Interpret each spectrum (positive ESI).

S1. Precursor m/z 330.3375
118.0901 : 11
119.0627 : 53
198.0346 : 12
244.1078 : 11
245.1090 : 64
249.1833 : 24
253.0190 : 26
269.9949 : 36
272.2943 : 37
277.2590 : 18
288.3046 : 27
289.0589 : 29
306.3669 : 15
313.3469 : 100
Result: Ion formula probably C20H44NO2+. Some main peaks are unassigned, so the spectrum may be mixed. Retention time: 1564 s.

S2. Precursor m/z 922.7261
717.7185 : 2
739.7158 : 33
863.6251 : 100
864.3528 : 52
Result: Ion formula probably C52H102NNaO8P+. Another ion of the same compound would help confirm this. Some main peaks are unassigned, so the spectrum may be mixed. Retention time: 1559 s.

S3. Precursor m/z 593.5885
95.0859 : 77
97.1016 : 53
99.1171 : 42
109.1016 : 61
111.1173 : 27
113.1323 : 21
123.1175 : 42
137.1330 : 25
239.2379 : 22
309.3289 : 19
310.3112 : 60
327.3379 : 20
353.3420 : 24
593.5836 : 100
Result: By mass alone: 137.1330 C10H17+, 123.1175 C9H15+, 111.1173 C8H15+, 109.1016 C8H13+, 99.1171 C7H15+, 97.1016 C7H13+, 95.0859 C7H11+. Retention time: 1562 s.

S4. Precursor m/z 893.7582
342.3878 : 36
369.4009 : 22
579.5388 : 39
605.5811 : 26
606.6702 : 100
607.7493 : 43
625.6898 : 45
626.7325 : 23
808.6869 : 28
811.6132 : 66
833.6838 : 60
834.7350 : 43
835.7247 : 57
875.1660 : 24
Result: Ion formula C53H101N2O8+; adduct and structure open. Another ion of the same compound would help confirm this. Retention time: 1553 s.

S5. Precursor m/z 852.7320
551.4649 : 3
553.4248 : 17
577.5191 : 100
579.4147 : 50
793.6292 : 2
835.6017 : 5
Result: Ion formula probably C51H98NO8+. Retention time: 1554 s.
Assigned peaks: 577.5191 = C37H69O4+

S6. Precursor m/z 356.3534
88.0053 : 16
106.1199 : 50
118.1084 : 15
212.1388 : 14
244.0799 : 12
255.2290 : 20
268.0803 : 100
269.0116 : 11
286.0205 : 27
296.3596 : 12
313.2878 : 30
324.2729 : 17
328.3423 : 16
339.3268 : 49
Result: Ion formula C22H46NO2+; adduct and structure open. Some main peaks are unassigned, so the spectrum may be mixed. Retention time: 1560 s.

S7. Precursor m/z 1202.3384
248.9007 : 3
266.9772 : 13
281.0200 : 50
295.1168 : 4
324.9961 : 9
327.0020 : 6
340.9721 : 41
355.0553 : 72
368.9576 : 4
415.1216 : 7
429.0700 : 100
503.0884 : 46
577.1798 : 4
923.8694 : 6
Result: Reads as siloxane background ion. This scan alone may not settle the call. Retention time: 1561 s.

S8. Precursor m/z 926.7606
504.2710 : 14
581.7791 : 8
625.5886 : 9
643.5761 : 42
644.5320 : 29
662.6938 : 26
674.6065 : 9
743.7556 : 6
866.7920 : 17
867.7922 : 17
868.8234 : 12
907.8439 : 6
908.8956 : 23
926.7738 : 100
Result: Ion formula probably C54H105NO8P+. Another ion of the same compound would help confirm this. Retention time: 1551 s.

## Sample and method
Species: Homo sapiens
MS platform: LTQ Orbitrap Velos
Time: 48 h
Treatment: viral protein NSP13 plasmid
Strain: HEK293T
Material: cells
Study: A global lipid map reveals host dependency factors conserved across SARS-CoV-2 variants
